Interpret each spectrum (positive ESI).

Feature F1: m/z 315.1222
105.0330[38] "C7H5O+ benzoyl"
116.0737[11]
129.0997[8]
149.0596[100] "C9H9O2+ (piece *CCOC(=O)c1ccccc1)"
150.0632[17]
189.0680[6]
254.9919[5]
Result: [M+H]+ of C18H18O5, probably Diethylene glycol dibenzoate, O=C(OCCOCCOC(=O)c1ccccc1)c1ccccc1. Elutes at 1.4 min.
Chance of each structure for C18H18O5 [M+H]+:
  Diethylene glycol dibenzoate, O=C(OCCOCCOC(=O)c1ccccc1)c1ccccc1, p=83%
  not listed, p=17%

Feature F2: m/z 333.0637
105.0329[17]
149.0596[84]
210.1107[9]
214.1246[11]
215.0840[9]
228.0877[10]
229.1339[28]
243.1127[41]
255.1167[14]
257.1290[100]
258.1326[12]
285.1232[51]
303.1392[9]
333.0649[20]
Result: The ion is C12H14N4NaO4S+. Another ion of the same compound would help confirm this. Some main peaks are unassigned, so the spectrum may be mixed. Elutes at 3.9 min.

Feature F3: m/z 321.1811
83.0847[16] "C6H11+"
108.0802[44] "C7H10N+"
109.0842[7]
126.0919[29] "C7H12NO+"
134.0967[9] "C9H12N+"
136.0755[80] "C8H10NO+"
148.0781[7]
150.0914[100] "C9H12NO+"
151.0953[12]
168.1015[49] "C9H14NO2+"
178.0868[34] "C10H12NO2+"
194.0789[7]
196.0942[18]
275.1783[11]
Result: Ion C17H25N2O4+, likely [M+H]+ of C17H24N2O4; structure open. Elutes at 4.0 min.

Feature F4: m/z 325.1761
83.0854[2]
122.0574[2]
124.0758[8] "C7H10NO+"
126.0910[4] "C7H12NO+"
136.0759[33] "C8H10NO+"
137.0793[3]
164.0707[100] "C9H10NO2+"
165.0746[11]
182.0806[13] "C9H12NO3+"
Result: Tentative composition C16H25N2O5+. This spectrum alone may not be enough to confirm it. Elutes at 3.2 min.

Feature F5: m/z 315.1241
95.0878[5]
105.0333[26] "C7H5O+ benzoyl"
116.0712[13]
149.0586[100] "C9H9O2+ (piece *CCOC(=O)c1ccccc1)"
150.0617[13]
171.1467[7]
216.1217[5]
257.0337[6]
Result: [M+H]+ of C18H18O5, probably Diethylene glycol dibenzoate, O=C(OCCOCCOC(=O)c1ccccc1)c1ccccc1. This scan alone may not settle the call. Elutes at 1.4 min.
Chance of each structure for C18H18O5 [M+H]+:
  Diethylene glycol dibenzoate, O=C(OCCOCCOC(=O)c1ccccc1)c1ccccc1, p=78%
  not listed, p=22%

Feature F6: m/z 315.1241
105.0331[23] "C7H5O+"
105.0688[7] "C8H9+"
107.0493[34] "C7H7O+"
121.0631[6]
123.0429[29] "C7H7O2+"
133.0642[45] "C9H9O+"
134.0681[8]
145.0645[26] "C10H9O+"
148.0742[10]
149.0595[100] "C9H9O2+"
150.0630[7]
161.0588[14] "C10H9O2+"
175.0753[7] "C11H11O2+"
279.0980[10]
Result: Ion C18H19O5+, likely [M+H]+ of C18H18O5; structure open. Elutes at 3.8 min.
Chance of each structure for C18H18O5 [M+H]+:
  4-Hydroxyenterolactone, O=C1OCC(Cc2cccc(O)c2)C1Cc1ccc(O)c(O)c1, p=23%
  4'-Hydroxyenterolactone, O=C1OCC(Cc2ccc(O)c(O)c2)C1Cc1cccc(O)c1, p=20%
  5-Hydroxyenterolactone, O=C1OCC(Cc2cccc(O)c2)C1Cc1cc(O)cc(O)c1, p=6%
  2'-Hydroxyenterolactone, O=C1OCC(Cc2cccc(O)c2O)C1Cc1cccc(O)c1, p=5%
  not listed, p=46%

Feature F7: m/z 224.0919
105.0708[2]
119.0482[3]
122.0591[51] "C7H8NO+"
123.0622[7]
128.0496[8] "C9H6N+ (C2H8O4 lost)"
136.0733[3]
146.0596[14] "C9H8NO+ (C2H6O3 lost)"
164.0702[100] "C9H10NO2+ (C2H4O2 lost)"
165.0731[10]
182.0838[7]
183.0862[2]
Result: Tentative composition C11H14NO4+. This spectrum alone may not be enough to confirm it. Elutes at 2.6 min.

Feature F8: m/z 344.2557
72.0804[19] "C4H10N+"
84.0811[8] "C5H10N+"
86.0962[100] "C5H12N+"
110.0712[7] "C5H8N3+"
130.0897[6]
136.0756[7] "C8H10NO+"
163.0783[7]
185.1648[23] "C10H21N2O+"
187.1431[8] "C9H19N2O2+"
199.1800[15] "C11H23N2O+"
229.1592[6] "C16H21O+"
231.1717[8]
267.0704[6]
283.0254[6]
Result: Ion C17H34N3O4+, likely [M+H]+ of C17H33N3O4; structure open. This scan alone may not settle the call. Elutes at 3.1 min.
Chance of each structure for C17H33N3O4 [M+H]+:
  Leu-Val-Ile, CCC(C)C(NC(=O)C(NC(=O)C(N)CC(C)C)C(C)C)C(=O)O, p=14%
  Ile-Val-Leu, CCC(C)C(N)C(=O)NC(C(=O)NC(CC(C)C)C(=O)O)C(C)C, p=10%
  Val-Ile-Leu, CCC(C)C(NC(=O)C(N)C(C)C)C(=O)NC(CC(C)C)C(=O)O, p=8%
  not listed, p=68%

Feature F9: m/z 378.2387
72.0800[4] "C4H10N+"
86.0960[7] "C5H12N+"
104.0513[4]
120.0802[100] "C8H10N+"
121.0854[6]
172.1159[14]
200.1295[2]
217.1377[9]
219.1494[16] "C13H19N2O+"
220.1472[3]
236.0370[2]
238.0507[5]
247.1401[2]
279.1690[8] "C15H23N2O3+ (C5H9NO lost)"
Result: Ion C20H32N3O4+, likely [M+H]+ of C20H31N3O4; structure open. Elutes at 3.5 min.
Chance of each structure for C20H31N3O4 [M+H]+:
  Phe-Val-Ile, CCC(C)C(NC(=O)C(NC(=O)C(N)Cc1ccccc1)C(C)C)C(=O)O, p=5%
  Phe-Leu-Val, CC(C)CC(NC(=O)C(N)Cc1ccccc1)C(=O)NC(C(=O)O)C(C)C, p=5%
  Phe-Ile-Val, CCC(C)C(NC(=O)C(N)Cc1ccccc1)C(=O)NC(C(=O)O)C(C)C, p=4%
  not listed, p=86%

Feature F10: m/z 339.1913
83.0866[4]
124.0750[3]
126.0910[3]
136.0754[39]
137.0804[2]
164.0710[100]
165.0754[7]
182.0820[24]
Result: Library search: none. Formula candidates: C17H27N2O5+, score 0.40. By mass alone: 136.0754 C8H10NO+. Elutes at 3.7 min.

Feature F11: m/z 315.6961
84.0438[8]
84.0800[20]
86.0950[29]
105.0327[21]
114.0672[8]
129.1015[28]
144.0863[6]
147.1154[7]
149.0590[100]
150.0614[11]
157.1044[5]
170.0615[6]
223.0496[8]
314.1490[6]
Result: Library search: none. Formula: undetermined. By mass alone: 84.0800 C5H10N+, 84.0438 C4H6NO+. Elutes at 2.8 min.

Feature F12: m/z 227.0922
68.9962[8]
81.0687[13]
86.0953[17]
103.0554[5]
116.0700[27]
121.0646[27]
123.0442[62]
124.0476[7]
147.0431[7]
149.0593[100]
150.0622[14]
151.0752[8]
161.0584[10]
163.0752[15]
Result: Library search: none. Formula: undetermined. Losses from the precursor: CH2O2 + H2O to 163.0752. By mass alone: 123.0442 C7H7O2+, 121.0646 C8H9O+. Elutes at 1.4 min.

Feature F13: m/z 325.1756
83.0845[2]
126.0924[4]
136.0756[34] "C8H10NO+"
137.0780[3]
164.0708[100] "C9H10NO2+"
165.0741[7]
182.0823[15]
Result: Tentative composition C16H25N2O5+. This spectrum alone may not be enough to confirm it. Elutes at 3.5 min.

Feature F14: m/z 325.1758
83.0861[3]
126.0907[4] "C7H12NO+"
136.0754[40] "C8H10NO+"
137.0773[3]
164.0704[100] "C9H10NO2+"
165.0755[8]
182.0815[18] "C9H12NO3+"
183.0841[2]
279.0777[3]
Result: Tentative composition C16H25N2O5+. This spectrum alone may not be enough to confirm it. Elutes at 3.5 min.

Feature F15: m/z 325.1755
83.0847[19] "C6H11+"
84.0808[4] "C5H10N+"
120.0814[6] "C8H10N+"
122.0587[6]
124.0753[10] "C7H10NO+"
126.0909[80] "C7H12NO+"
136.0756[100] "C8H10NO+"
137.0591[23] "C8H9O2+"
164.0704[67] "C9H10NO2+"
165.0570[11] "C12H7N+•"
165.0726[10]
182.0831[52]
183.0715[8]
200.0933[6]
Result: Tentative composition C16H25N2O5+. Elutes at 3.3 min.

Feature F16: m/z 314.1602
83.0857[36] "C6H11+"
84.0895[6]
101.0240[7] "C4H5O3+"
105.0337[33] "C7H5O+"
126.0914[95] "C7H12NO+"
146.1167[6] "C7H16NO2+"
149.0600[100] "C9H9O2+"
150.0665[5]
168.1028[9]
194.1173[7] "C11H16NO2+"
196.1334[24] "C11H18NO2+"
208.1347[14]
236.1271[23] "C13H18NO3+ (C2H6O3 lost)"
250.1465[11]
Result: Tentative composition C15H24NO6+. Elutes at 3.6 min.

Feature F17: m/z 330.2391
72.0804[100] "C4H10N+"
73.0842[9]
86.0960[41] "C5H12N+"
105.0330[13] "C7H5O+"
120.0801[9] "C8H10N+"
129.1010[18]
132.1031[18]
149.0599[54] "C9H9O2+"
171.1495[78] "C9H19N2O+"
172.1521[10]
173.1285[72] "C8H17N2O2+"
199.1429[11] "C10H19N2O2+"
231.1716[23] "C14H21N3+•"
328.1550[9]
Result: Ion C16H32N3O4+, likely [M+H]+ of C16H31N3O4; structure open. This scan alone may not settle the call. Elutes at 2.9 min.
Chance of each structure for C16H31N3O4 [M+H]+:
  Val-Val-Ile, CCC(C)C(NC(=O)C(NC(=O)C(N)C(C)C)C(C)C)C(=O)O, p=6%
  Val-Val-Leu, CC(C)CC(NC(=O)C(NC(=O)C(N)C(C)C)C(C)C)C(=O)O, p=4%
  not listed, p=90%

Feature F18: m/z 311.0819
92.0494[12] "C6H6N+ (piece *c1ccc(N)cc1)"
108.0441[39] "C6H6NO+"
127.0501[4]
141.0532[4]
154.0614[11] "C6H8N3O2+ (piece *Nc1cc(OC)nc(OC)n1)"
155.0688[7]
156.0114[36] "C6H6NO2S+ (piece *S(=O)(=O)c1ccc(N)cc1)"
156.0769[100] "C6H10N3O2+ (piece *Nc1cc(OC)nc(OC)n1)"
157.0795[7]
173.0586[8]
218.0235[7] "C6H8N3O4S+ (piece *S(=O)(=O)Nc1cc(OC)nc(OC)n1)"
230.0798[4]
245.1041[11]
311.0819[15] "C12H15N4O4S+ precursor"
Result: [M+H]+ of C12H14N4O4S, probably Sulfadimethoxine, COc1cc(NS(=O)(=O)c2ccc(N)cc2)nc(OC)n1. Likely class: Benzene and substituted derivatives. Elutes at 3.9 min.
Chance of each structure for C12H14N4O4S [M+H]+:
  Sulfadimethoxine, COc1cc(NS(=O)(=O)c2ccc(N)cc2)nc(OC)n1, p=79%
  sulphamoprine, COc1cc(OC)nc(NS(=O)(=O)c2ccc(N)cc2)n1, p=9%
  Sulfadoxine, COc1ncnc(NS(=O)(=O)c2ccc(N)cc2)c1OC, p=5%
  not listed, p=7%

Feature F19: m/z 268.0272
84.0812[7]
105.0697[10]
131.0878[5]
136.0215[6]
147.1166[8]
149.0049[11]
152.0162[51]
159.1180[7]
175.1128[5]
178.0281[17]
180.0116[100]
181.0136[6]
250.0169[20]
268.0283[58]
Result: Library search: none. Formula candidates: C11H10NO5S+, score 0.53. If C11H10NO5S+: main product ions: 250.0169 C11H8NO4S+, 180.0116 C8H6NO2S+, 152.0162 C7H6NOS+, 149.0049 C8H5OS+, 136.0215 C7H6NS+, 105.0697 C8H9+. Losses from the precursor: H2O to 250.0169. Elutes at 2.9 min.

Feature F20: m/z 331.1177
84.0811[5]
86.0948[5]
105.0306[8]
109.0616[5]
112.0875[5]
121.0652[5] "C8H9O+"
123.0436[14] "C7H7O2+"
133.0623[4]
137.0581[5]
149.0594[100] "C9H9O2+"
150.0626[10]
161.0624[15]
177.0520[5]
255.0667[5]
Result: Ion C18H19O6+, likely [M+H]+ of C18H18O6; structure open. This scan alone may not settle the call. Elutes at 3.3 min.

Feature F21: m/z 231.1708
69.0689[4] "C5H9+"
70.0655[11] "C4H8N+"
72.0807[47] "C4H10N+"
84.0812[7] "C5H10N+"
86.0960[100] "C5H12N+"
87.0978[6]
91.0538[4] "C7H7+"
116.0700[24] "C5H10NO2+"
118.0846[4]
132.1015[6] "C6H14NO2+ (C5H9NO lost)"
215.0981[4]
Result: [M+H]+ of C11H22N2O3; a weak lead is H-Ile-Val-OH, CCC(C)C(N)C(=O)NC(C(=O)O)C(C)C or something close to it. Likely class: Carboxylic acids and derivatives. Elutes at 0.9 min.
Chance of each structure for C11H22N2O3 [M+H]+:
  H-Ile-Val-OH, CCC(C)C(N)C(=O)NC(C(=O)O)C(C)C, p=11%
  Leucylvaline, CC(C)CC(N)C(=O)NC(C(=O)O)C(C)C, p=9%
  not listed, p=80%

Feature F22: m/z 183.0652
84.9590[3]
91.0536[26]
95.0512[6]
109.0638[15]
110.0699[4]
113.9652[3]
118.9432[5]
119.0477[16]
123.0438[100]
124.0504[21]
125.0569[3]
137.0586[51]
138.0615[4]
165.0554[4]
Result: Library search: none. Formula: undetermined. Losses from the precursor: CH2O2 to 137.0586, C2H4O2 to 123.0438, CH2O2 + H2O to 119.0477, C2H2O3 to 109.0638. By mass alone: 124.0504 C5H6N3O+, 123.0438 C7H7O2+, 91.0536 C7H7+. Elutes at 1.2 min.

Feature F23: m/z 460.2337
137.0597[11] "C8H9O2+"
145.0295[2]
177.0548[6] "C10H9O3+"
221.0810[100] "C12H13O4+"
222.0844[14]
401.1605[4] "C22H25O7+ (C3H9N lost)"
Result: Tentative composition C25H34NO7+. Elutes at 3.6 min.
Chance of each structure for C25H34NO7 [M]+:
  COc1cc(CC(CO)Oc2ccc(C=CC(=O)OCC[N+](C)(C)C)cc2OC)ccc1O (in silico), p=11%
  not listed, p=89%

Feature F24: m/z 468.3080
110.0711[41] "C5H8N3+"
156.0771[53] "C6H10N3O2+"
157.0809[4]
180.1049[3]
195.0828[3]
277.2130[3]
345.1810[9]
346.1797[3]
422.3019[25] "C23H40N3O4+ (CH2O2 lost)"
423.3026[6]
424.3211[3]
450.3035[3]
466.2912[4]
468.3087[100] "C24H42N3O6+ precursor"
Result: Ion C24H42N3O6+, likely [M+H]+ of C24H41N3O6; structure open. This scan alone may not settle the call. Elutes at 4.0 min.

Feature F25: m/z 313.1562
84.0809[4] "C5H10N+"
86.0982[7]
91.0545[6] "C7H7+"
95.0848[4]
103.0536[10] "C8H7+"
105.0333[23] "C7H5O+"
110.0716[5]
120.0807[100] "C8H10N+"
121.0833[6]
129.1022[4] "C6H13N2O+"
149.0600[53] "C9H9O2+"
166.0859[4] "C9H12NO2+"
229.0438[5]
311.1829[9]
Result: [M+H]+ of C18H20N2O3; a weak lead is Phe-Phe, NC(Cc1ccccc1)C(=O)NC(Cc1ccccc1)C(=O)O or something close to it. Likely class: Carboxylic acids and derivatives. Elutes at 3.2 min.
Chance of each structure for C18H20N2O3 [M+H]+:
  Phe-Phe, NC(Cc1ccccc1)C(=O)NC(Cc1ccccc1)C(=O)O, p=63%
  NC(Cc1ccccc1)C(=O)NCCOC(=O)c1ccccc1 (in silico), p=4%
  not listed, p=33%

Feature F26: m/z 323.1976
108.0802[84] "C7H10N+"
109.0830[5]
122.1005[6]
124.0752[12] "C7H10NO+"
138.0918[17] "C8H12NO+"
150.0908[12] "C9H12NO+"
156.1002[7]
166.0871[23]
168.1022[40] "C9H14NO2+"
180.1024[100] "C10H14NO2+"
181.1048[9]
218.1160[5]
231.1227[5]
245.1658[24]
Result: Tentative composition C17H27N2O4+. Elutes at 3.8 min.

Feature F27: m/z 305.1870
93.0713[8]
95.0856[18] "C7H11+"
108.0815[10] "C7H10N+"
120.0800[9] "C8H10N+"
121.0895[11]
122.0580[26]
124.0763[19] "C7H10NO+"
138.0907[39] "C8H12NO+"
150.0555[17] "C8H8NO2+"
166.0891[17]
180.1023[100] "C10H14NO2+"
217.1678[10]
245.1673[12]
289.1575[17]
Result: Tentative composition C17H25N2O3+. This scan alone may not settle the call. Elutes at 3.8 min.

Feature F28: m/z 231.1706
69.0704[7] "C5H9+"
74.0597[14] "C3H8NO+"
84.0814[18] "C5H10N+"
86.0966[100] "C5H12N+"
129.1013[6] "C6H13N2O+"
137.0694[6]
142.1239[6]
215.0909[5]
Result: [M+H]+ of C11H22N2O3; a weak lead is H-Ile-Val-OH, CCC(C)C(N)C(=O)NC(C(=O)O)C(C)C or something close to it. Likely class: Carboxylic acids and derivatives. Elutes at 0.7 min.
Chance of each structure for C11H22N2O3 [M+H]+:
  H-Ile-Val-OH, CCC(C)C(N)C(=O)NC(C(=O)O)C(C)C, p=49%
  Leucylvaline, CC(C)CC(N)C(=O)NC(C(=O)O)C(C)C, p=6%
  not listed, p=45%

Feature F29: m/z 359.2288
84.0790[15]
86.0966[65] "C5H12N+"
105.0332[17] "C7H5O+"
120.0802[31] "C8H10N+"
129.1018[43] "C6H13N2O+"
130.0862[13] "C6H12NO2+"
132.1019[20] "C6H14NO2+"
138.0925[18]
141.1021[65] "C7H13N2O+"
155.1187[64]
166.0862[17] "C9H12NO2+"
183.1140[32]
200.1387[100] "C9H18N3O2+"
201.1229[25] "C9H17N2O3+"
Result: [M+H]+ of C16H30N4O5; a weak lead is Asn-Ile-Leu, CCC(C)C(NC(=O)C(N)CC(N)=O)C(=O)NC(CC(C)C)C(=O)O or something close to it. Likely class: Polypeptides. Elutes at 3.0 min.

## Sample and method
Sample origin: Homo sapiens
MS platform: maXis
Preparation in this study: Fecal extracts analysed by C18 reversed-phase UHPLC with positive-mode LC-MS/MS on a Bruker maXis Impact.
This injection: time: baseline; material: feces; method: C18 RP-UHPLC, positive mode, Bruker maXis Impact; treatment: baseline before ketone supplementation
Data set: OSU - STAK - Human Fecal Samples - Ketone Supplementation
